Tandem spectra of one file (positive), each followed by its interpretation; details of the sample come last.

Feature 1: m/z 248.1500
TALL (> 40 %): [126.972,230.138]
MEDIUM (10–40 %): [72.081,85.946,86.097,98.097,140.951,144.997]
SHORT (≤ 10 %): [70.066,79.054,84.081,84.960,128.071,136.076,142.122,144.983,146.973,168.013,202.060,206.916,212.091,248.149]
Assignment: Ion formula probably C11H22NO5+. A better scan would help confirm this. Estimated probability 0.78. Retention 43 s.
Peaks:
70.066: C4H8N+
72.081: C4H10N+
79.054: C6H7+
84.081: C5H10N+
86.097: C5H12N+
98.097: C6H12N+
128.071: C6H10NO2+
136.076: C8H10NO+
142.122: C8H16NO+
230.138: C11H20NO4+ loss of H2O
248.149: precursor

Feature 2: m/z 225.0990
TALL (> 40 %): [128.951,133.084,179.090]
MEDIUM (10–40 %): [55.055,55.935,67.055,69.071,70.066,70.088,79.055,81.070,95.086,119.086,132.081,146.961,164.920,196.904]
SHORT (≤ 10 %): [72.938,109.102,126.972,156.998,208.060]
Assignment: Likely inorganic or metal-containing ion. A better scan would help confirm this. Estimated probability 0.78. Retention 43 s.

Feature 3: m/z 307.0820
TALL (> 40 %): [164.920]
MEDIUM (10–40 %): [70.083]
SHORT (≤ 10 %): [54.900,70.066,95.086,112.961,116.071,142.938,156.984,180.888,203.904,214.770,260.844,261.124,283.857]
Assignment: Candidate ion formulas, none certain: C15H20BrN2+, score 0.09. Retention 43 s.

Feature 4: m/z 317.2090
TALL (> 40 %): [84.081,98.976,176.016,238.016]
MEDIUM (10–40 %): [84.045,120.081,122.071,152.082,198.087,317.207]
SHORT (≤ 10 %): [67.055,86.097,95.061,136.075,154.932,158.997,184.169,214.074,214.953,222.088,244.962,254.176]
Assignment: Ion formula probably C15H29N2O5+. A better scan would help confirm this. Retention 43 s.

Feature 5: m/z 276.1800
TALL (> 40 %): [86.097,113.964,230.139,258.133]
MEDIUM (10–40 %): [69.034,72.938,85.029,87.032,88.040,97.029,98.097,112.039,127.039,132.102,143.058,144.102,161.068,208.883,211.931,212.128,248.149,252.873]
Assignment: Likely inorganic or metal-containing ion. A better scan would help confirm this. Estimated probability 0.78. Retention 44 s.

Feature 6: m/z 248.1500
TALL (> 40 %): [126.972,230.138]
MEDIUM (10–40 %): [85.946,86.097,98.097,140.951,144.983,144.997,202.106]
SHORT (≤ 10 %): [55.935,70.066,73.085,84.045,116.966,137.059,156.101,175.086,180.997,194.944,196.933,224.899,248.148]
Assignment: Ion formula probably C11H22NO5+. A better scan would help confirm this. Estimated probability 0.77. Retention 44 s.
Peaks:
70.066: C4H8N+
84.045: C4H6NO+
86.097: C5H12N+
98.097: C6H12N+
137.059: C8H9O2+
156.101: C8H14NO2+ loss of C3H8O3
202.106: C9H16NO4+ loss of C2H6O
230.138: C11H20NO4+ loss of H2O
248.148: precursor

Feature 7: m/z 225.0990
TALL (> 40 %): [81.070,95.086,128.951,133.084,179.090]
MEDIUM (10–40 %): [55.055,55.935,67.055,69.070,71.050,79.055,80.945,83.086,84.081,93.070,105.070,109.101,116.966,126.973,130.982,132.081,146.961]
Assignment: Likely inorganic or metal-containing ion. A better scan would help confirm this. Estimated probability 0.78. Retention 44 s.

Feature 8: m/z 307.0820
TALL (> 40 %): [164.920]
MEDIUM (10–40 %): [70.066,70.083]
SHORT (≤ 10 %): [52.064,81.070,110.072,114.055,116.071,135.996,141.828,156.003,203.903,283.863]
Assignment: By mass alone: 116.071 C5H10NO2+, 81.070 C6H9+, 70.066 C4H8N+. Retention 45 s.

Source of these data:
Sample origin: Papio
Instrument: Q Exactive
Preparation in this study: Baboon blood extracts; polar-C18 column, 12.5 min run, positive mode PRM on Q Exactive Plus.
Material: blood
Method: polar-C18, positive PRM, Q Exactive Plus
Study: Massive UTEP BB Pos PRM 04192019
Repository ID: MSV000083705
